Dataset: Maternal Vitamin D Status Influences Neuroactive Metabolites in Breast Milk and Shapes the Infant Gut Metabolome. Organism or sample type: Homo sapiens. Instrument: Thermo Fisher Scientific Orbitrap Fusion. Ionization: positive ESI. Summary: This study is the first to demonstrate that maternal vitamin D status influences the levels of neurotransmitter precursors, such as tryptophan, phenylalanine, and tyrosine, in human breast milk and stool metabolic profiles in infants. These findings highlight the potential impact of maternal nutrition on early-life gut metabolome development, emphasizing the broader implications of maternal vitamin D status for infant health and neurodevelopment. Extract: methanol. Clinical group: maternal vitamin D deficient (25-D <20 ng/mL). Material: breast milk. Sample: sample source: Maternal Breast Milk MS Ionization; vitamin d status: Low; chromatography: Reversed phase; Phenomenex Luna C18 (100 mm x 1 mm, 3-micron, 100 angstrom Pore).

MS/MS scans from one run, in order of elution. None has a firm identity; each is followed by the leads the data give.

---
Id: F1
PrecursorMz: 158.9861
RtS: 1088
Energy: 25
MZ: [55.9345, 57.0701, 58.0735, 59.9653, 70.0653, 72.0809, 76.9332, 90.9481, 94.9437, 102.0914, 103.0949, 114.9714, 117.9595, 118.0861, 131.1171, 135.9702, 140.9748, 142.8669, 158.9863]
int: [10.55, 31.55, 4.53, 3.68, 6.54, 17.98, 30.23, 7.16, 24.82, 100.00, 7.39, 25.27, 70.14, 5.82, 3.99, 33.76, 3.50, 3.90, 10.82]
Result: Likely inorganic or metal-containing ion. (p = 0.80) The spectrum may be mixed.

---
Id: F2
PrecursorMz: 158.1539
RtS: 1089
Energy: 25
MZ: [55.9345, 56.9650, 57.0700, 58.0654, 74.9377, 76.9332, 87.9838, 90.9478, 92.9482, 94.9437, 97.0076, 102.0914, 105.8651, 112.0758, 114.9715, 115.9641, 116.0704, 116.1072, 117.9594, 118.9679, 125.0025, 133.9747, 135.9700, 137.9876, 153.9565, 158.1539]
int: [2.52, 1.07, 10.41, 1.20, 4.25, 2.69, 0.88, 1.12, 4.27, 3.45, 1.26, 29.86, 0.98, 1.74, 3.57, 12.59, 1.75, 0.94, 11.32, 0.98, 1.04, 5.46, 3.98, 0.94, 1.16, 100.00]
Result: Losses from the precursor: C4H8 to 102.0914. Likely formula C9H19NO ([M+H]+, ion C9H20NO+).

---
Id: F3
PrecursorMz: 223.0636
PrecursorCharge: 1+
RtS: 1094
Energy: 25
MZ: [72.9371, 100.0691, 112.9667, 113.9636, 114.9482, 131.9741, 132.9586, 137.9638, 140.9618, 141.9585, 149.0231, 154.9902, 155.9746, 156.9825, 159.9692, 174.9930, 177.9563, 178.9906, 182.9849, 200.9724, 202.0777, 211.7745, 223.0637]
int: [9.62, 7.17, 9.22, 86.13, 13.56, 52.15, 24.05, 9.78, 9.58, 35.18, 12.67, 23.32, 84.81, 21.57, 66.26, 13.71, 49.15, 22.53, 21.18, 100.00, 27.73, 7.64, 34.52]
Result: Likely inorganic or metal-containing ion. (p = 0.80)

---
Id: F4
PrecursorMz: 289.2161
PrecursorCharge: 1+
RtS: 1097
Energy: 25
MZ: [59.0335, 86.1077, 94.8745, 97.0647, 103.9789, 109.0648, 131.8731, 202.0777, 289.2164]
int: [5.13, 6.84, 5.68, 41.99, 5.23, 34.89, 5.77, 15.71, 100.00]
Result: Fragments: 109.0648 C7H9O+, 97.0647 C6H9O+. Tentatively Testosterone, CC12CCC(=O)C=C1CCC1C2CCC2(C)C(O)CCC12 (C19H28O2, [M+H]+). Likely class: Steroids and steroid derivatives. (p = 0.52).
Possible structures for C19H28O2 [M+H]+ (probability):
  Testosterone, CC12CCC(=O)C=C1CCC1C2CCC2(C)C(O)CCC12 (0.52)
  Benorterone, CC12CCC(=O)C=C1CC1C2CCC2(C)C1CCC2(C)O (0.08)
  17beta-hydroxy-2alpha-methylestr-4-en-3-one, CC1CC2C(=CC1=O)CCC1C2CCC2(C)C(O)CCC12 (0.06)
  CC12CCCC1C1CCC3=CC(=O)CCC3(C)C1C(O)C2 (0.03)
  not listed (0.31)

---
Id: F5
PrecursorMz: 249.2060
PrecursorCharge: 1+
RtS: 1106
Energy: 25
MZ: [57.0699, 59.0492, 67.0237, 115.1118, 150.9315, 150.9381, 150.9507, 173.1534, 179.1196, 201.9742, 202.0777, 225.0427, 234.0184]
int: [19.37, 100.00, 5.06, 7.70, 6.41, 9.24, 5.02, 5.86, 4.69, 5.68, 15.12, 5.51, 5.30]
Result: By mass alone: 115.1118 C7H15O+, 59.0492 C3H7O+, 57.0699 C4H9+. Tentative formulas, best first: C13H29O4+ (46% of fragment height). The first would be C13H28O4 as [M+H]+. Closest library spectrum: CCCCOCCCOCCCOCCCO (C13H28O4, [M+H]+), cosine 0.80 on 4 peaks; too weak to name it.

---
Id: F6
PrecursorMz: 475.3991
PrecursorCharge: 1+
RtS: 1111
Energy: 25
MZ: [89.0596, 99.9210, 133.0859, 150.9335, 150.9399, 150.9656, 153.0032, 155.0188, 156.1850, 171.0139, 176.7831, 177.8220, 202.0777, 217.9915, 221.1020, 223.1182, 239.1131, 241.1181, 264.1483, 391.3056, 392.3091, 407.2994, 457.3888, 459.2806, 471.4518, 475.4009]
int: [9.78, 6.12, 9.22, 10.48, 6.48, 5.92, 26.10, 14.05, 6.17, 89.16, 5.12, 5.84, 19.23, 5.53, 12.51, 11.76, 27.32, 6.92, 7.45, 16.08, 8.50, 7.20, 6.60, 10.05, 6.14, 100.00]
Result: By mass alone: 133.0859 C6H13O3+, 89.0596 C4H9O2+. No confident formula. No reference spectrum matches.

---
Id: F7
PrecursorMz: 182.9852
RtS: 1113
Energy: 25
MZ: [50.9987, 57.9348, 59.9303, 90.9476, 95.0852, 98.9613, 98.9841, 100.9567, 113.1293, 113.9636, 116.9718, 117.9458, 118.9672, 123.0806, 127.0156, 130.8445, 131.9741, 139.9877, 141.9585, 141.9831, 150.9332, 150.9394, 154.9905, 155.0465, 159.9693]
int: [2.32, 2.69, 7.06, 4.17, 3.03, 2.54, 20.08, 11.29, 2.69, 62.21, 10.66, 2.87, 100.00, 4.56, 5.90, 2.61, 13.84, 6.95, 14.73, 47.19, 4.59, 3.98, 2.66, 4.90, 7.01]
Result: Likely inorganic or metal-containing ion. (p = 0.80)

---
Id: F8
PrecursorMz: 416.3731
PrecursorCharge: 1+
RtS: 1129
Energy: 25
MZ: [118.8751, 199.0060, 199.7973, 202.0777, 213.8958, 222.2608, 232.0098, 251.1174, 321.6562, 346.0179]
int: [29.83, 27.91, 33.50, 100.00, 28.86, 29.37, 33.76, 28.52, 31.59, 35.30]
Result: Ion formula probably C24H50NO4+. Much of the strong signal is not assigned to this ion.

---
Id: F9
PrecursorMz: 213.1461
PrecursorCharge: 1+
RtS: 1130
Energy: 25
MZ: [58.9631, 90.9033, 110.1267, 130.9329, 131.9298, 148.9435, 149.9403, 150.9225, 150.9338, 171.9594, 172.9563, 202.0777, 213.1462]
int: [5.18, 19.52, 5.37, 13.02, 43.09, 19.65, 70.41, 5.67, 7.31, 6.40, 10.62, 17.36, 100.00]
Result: Likely inorganic or metal-containing ion. (p = 0.80)

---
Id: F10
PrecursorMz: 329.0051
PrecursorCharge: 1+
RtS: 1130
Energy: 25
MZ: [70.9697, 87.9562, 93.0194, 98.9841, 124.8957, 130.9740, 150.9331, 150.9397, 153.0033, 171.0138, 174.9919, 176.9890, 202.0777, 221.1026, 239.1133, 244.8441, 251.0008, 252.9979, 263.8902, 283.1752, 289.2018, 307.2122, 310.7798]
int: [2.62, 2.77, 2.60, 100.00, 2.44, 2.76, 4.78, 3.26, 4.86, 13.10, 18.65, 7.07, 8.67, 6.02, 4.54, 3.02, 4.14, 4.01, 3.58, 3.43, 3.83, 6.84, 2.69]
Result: Ion formula probably C9H19Cl3O4P+. The selected precursor is its M+2 isotope peak. (p = 0.85)

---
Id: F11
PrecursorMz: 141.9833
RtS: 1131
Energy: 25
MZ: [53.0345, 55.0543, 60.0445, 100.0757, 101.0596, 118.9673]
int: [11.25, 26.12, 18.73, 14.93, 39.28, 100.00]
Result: No confident formula. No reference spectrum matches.

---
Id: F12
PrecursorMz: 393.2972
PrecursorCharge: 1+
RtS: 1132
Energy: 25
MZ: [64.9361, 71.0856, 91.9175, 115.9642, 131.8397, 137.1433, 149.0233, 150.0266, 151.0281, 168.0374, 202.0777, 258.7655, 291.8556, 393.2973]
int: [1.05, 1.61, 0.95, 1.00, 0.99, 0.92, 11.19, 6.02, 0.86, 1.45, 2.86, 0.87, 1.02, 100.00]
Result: The ion is C22H42NaO4+. A better scan would help confirm this.

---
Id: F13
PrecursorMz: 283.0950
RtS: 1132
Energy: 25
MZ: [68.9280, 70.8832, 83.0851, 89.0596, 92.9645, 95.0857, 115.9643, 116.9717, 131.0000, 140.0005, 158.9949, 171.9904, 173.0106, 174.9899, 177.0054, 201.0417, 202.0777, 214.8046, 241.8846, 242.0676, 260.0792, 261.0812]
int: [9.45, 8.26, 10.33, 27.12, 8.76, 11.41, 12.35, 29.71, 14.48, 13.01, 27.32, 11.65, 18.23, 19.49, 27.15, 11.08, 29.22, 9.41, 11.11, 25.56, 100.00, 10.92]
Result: Reads as nickel adduct ion (NiC12H21N2O2+). (p = 0.52)

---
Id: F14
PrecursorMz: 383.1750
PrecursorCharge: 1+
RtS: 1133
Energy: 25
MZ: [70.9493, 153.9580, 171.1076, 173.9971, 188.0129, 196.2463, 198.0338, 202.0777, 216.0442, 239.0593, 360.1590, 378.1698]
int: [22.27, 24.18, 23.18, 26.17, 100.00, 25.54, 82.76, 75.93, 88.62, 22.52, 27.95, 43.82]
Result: Tentative formulas, best first: C25H23N2O2+ (53% of fragment height). The first would be C25H22N2O2 as [M+H]+. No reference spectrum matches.

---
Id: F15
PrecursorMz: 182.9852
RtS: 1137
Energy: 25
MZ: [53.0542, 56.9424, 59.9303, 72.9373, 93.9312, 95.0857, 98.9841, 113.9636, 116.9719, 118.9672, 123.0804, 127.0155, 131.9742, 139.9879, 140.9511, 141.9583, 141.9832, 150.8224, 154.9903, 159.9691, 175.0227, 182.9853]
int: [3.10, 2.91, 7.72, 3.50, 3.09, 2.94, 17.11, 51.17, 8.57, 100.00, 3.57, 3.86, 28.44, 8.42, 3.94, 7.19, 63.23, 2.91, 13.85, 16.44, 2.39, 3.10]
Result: Likely inorganic or metal-containing ion. (p = 0.80)

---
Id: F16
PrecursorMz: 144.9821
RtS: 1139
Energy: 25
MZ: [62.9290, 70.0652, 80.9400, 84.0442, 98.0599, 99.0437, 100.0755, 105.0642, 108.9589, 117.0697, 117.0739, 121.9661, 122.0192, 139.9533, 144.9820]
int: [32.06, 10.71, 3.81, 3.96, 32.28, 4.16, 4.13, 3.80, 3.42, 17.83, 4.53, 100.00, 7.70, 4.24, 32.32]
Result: No confident formula. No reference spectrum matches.

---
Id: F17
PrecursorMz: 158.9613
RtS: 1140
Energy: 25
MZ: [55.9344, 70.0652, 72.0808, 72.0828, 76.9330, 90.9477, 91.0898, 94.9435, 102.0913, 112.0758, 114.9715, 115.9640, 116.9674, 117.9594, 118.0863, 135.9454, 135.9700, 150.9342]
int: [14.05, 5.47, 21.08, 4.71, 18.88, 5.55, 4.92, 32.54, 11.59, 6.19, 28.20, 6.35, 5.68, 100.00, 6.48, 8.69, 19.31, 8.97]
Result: Likely inorganic or metal-containing ion. (p = 0.80)

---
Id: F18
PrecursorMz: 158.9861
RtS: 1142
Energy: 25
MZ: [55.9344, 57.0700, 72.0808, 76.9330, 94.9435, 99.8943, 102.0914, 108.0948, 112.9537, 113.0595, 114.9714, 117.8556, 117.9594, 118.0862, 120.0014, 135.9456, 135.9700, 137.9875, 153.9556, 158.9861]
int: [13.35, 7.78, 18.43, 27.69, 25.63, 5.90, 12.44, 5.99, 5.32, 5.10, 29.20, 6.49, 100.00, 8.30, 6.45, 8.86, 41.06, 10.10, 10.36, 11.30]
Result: Likely inorganic or metal-containing ion. (p = 0.80) The spectrum may be mixed.

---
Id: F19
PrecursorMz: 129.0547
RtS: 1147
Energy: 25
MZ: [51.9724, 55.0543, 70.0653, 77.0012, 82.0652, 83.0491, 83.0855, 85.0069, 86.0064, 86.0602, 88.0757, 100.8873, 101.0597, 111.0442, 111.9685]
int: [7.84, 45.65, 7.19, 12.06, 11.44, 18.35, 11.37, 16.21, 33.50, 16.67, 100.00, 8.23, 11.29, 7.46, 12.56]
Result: Losses from the precursor: CO to 101.0597, CH2O2 to 83.0491, C2H2O3 to 55.0543. The ion is C6H9O3+. Possibly formed in the source. Much of the strong signal is not assigned to this ion.
